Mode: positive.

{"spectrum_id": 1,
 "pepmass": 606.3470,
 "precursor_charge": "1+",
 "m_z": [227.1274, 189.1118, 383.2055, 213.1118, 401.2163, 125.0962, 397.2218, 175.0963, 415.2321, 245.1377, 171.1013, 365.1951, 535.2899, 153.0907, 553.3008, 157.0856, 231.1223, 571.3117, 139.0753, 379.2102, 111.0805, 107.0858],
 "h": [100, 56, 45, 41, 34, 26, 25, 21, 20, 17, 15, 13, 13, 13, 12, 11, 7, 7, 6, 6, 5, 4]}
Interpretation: Low-mass fragments fit 125.0962 C8H13O+, 111.0805 C7H11O+. Elutes at 4.6 min.

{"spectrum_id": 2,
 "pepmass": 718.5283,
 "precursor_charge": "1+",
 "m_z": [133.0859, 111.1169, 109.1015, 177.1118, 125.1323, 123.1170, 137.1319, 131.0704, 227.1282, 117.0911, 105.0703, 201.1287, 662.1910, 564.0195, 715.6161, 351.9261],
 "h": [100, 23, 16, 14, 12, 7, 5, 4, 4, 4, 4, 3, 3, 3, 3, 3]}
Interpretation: Low-mass fragments fit 133.0859 C6H13O3+, 125.1323 C9H17+, 123.1170 C9H15+, 111.1169 C8H15+, 109.1015 C8H13+. Elutes at 4.6 min.

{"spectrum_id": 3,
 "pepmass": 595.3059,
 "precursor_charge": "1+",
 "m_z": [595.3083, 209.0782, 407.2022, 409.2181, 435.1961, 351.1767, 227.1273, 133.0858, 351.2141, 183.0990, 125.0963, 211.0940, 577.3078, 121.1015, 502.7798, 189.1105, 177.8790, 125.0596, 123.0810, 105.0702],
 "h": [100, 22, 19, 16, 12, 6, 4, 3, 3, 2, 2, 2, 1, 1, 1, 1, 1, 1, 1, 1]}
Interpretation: Low-mass fragments fit 133.0858 C6H13O3+, 125.0963 C8H13O+, 121.1015 C9H13+. Elutes at 4.6 min.

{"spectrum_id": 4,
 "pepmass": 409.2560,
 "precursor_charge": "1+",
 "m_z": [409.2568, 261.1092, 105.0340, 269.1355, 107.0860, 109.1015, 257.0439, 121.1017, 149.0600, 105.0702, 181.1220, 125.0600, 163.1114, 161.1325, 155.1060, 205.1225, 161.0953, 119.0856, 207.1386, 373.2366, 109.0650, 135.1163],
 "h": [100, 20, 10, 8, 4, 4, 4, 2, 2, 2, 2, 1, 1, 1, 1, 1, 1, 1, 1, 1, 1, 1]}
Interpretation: Low-mass fragments fit 161.1325 C12H17+, 135.1163 C10H15+, 125.0600 C7H9O2+, 121.1017 C9H13+, 119.0856 C9H11+, 109.1015 C8H13+, 109.0650 C7H9O+, 107.0860 C8H11+, 105.0702 C8H9+. Elutes at 4.6 min.

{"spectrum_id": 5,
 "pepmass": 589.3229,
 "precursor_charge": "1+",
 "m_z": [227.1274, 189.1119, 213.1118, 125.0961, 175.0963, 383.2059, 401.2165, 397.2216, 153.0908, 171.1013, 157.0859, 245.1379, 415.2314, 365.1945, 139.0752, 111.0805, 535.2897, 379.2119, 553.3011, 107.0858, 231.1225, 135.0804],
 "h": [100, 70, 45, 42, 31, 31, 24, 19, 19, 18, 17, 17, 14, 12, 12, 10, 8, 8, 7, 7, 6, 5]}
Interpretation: Low-mass fragments fit 157.0859 C8H13O3+, 125.0961 C8H13O+, 111.0805 C7H11O+, 107.0858 C8H11+. Elutes at 4.6 min.

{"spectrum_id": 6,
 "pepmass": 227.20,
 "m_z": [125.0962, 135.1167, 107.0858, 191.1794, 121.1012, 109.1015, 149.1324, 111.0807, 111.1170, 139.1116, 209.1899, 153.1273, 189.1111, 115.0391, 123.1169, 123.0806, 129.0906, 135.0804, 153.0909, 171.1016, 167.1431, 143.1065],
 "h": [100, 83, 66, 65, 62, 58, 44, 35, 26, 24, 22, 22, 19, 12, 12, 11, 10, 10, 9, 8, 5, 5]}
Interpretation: Low-mass fragments fit 153.1273 C10H17O+, 139.1116 C9H15O+, 125.0962 C8H13O+, 123.1169 C9H15+, 111.1170 C8H15+, 111.0807 C7H11O+, 109.1015 C8H13+. Elutes at 4.6 min.

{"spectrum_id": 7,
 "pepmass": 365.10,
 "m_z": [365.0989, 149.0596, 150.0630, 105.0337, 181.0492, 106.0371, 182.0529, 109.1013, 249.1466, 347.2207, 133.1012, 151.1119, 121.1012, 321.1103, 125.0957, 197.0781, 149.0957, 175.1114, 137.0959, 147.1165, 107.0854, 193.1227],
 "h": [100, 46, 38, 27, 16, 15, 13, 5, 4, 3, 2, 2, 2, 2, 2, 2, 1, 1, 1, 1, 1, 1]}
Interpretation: Low-mass fragments fit 109.1013 C8H13+. Elutes at 4.6 min.

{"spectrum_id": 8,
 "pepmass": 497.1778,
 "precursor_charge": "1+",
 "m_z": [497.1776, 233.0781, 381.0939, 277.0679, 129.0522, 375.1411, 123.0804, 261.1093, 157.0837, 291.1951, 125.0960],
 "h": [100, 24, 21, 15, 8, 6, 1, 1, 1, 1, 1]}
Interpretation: No confident match or formula. Elutes at 4.6 min.

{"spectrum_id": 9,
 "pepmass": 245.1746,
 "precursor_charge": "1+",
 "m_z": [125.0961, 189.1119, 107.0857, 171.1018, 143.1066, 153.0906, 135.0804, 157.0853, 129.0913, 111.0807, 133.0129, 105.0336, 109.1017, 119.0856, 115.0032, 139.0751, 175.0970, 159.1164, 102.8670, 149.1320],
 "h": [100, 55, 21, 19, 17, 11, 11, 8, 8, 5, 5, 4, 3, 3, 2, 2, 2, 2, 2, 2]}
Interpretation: Low-mass fragments fit 171.1018 C9H15O3+, 143.1066 C8H15O2+, 129.0913 C7H13O2+, 125.0961 C8H13O+. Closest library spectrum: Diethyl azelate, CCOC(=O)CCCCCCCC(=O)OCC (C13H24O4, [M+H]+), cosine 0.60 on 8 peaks; too weak to name it. Elutes at 4.6 min.

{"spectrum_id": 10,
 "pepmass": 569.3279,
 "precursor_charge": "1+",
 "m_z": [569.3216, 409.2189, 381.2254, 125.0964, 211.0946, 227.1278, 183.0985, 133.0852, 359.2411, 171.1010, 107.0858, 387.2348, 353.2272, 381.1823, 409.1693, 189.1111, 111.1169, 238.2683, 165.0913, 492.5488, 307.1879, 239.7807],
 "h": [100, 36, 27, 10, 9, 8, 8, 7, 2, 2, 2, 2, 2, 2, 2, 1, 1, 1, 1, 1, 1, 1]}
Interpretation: Low-mass fragments fit 125.0964 C8H13O+, 107.0858 C8H11+. Elutes at 4.6 min.

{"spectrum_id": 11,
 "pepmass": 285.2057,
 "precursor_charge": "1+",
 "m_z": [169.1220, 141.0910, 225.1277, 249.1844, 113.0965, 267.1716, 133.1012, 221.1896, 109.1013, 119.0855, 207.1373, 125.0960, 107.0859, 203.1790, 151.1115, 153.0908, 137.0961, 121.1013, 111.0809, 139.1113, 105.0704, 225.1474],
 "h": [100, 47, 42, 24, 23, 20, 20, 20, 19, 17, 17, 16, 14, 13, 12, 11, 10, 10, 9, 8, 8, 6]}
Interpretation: Low-mass fragments fit 151.1115 C10H15O+, 141.0910 C8H13O2+, 137.0961 C9H13O+, 125.0960 C8H13O+, 121.1013 C9H13+, 113.0965 C7H13O+, 111.0809 C7H11O+, 109.1013 C8H13+, 107.0859 C8H11+. Elutes at 4.6 min.

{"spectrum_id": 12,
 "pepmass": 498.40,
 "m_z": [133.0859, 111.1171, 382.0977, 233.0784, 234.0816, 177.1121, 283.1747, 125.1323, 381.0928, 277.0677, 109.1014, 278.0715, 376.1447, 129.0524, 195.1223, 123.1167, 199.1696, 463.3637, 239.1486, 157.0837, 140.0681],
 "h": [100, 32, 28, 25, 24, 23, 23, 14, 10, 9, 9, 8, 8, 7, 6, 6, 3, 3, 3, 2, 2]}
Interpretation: Low-mass fragments fit 133.0859 C6H13O3+, 125.1323 C9H17+, 123.1167 C9H15+, 111.1171 C8H15+, 109.1014 C8H13+. Elutes at 4.6 min.

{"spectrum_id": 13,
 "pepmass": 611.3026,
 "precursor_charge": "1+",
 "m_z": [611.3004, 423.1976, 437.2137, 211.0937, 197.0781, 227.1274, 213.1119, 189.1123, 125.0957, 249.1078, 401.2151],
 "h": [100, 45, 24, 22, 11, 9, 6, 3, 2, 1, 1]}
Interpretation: Not annotated. Elutes at 4.6 min.

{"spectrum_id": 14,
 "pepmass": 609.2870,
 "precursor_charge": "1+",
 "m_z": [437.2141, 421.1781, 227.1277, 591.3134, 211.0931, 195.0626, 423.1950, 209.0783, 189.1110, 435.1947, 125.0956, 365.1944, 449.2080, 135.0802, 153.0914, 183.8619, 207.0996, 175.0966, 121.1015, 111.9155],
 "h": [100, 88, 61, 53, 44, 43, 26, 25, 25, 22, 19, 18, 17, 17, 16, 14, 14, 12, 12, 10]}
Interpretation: Low-mass fragments fit 153.0914 C9H13O2+, 135.0802 C9H11O+, 121.1015 C9H13+. Elutes at 4.6 min.

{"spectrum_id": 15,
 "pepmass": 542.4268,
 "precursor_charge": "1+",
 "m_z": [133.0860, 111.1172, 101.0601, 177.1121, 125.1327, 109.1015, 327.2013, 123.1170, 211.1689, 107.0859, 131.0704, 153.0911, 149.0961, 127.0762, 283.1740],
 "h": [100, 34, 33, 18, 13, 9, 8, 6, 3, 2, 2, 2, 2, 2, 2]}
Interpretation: Low-mass fragments fit 133.0860 C6H13O3+, 125.1327 C9H17+, 123.1170 C9H15+, 111.1172 C8H15+, 109.1015 C8H13+, 101.0601 C5H9O2+. Elutes at 4.6 min.

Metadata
Instrument: qExactive
Run details: run type: blank; method: C18 reversed phase, positive mode, QExactive, data-dependent MS/MS
Study: Fermentation Festival Samples GNPS
MassIVE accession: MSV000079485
